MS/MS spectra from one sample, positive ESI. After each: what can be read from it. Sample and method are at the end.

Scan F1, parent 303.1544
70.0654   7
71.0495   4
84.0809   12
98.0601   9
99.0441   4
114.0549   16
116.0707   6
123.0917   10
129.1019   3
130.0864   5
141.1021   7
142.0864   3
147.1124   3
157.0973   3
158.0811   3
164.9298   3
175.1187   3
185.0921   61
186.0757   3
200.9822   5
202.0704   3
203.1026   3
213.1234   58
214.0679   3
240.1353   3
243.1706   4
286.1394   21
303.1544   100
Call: Neutral losses: C6H10O5 to 141.1021, C6H12O6 to 123.0917. Ion formula probably C13H23N2O6+. A better scan would help confirm this. Estimated probability 0.71. Retention 0.3 min.

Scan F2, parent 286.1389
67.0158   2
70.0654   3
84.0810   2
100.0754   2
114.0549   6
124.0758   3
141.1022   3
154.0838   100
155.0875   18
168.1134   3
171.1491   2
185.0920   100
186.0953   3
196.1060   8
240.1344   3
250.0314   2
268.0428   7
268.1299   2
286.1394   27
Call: Ion formula probably C12H20N3O5+. A better scan would help confirm this. Retention 0.3 min.

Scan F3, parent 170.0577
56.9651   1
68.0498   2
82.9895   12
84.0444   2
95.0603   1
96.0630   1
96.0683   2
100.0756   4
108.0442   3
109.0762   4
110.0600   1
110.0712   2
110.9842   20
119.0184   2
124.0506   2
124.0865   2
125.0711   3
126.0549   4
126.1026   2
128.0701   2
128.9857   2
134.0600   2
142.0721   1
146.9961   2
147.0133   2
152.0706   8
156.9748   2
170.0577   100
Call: Neutral losses: C3H9N to 110.9842. Ion formula probably C6H13KNO2+. This ion alone may not settle the call. Estimated probability 0.75. Retention 0.3 min.

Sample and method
Species: Mus musculus
Instrument: Q Exactive
Method: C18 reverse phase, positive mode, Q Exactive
Strain: C57BL/6N
Treatment: vehicle (borate-buffered saline)
Material: feces
Social defeat: SHC
Time: day 62
Setting: chronic disruption of rhythms
Latitude and longitude as deposited: 40.10 N, 107.25 W
Dataset: ONR Primary - Stool
Repository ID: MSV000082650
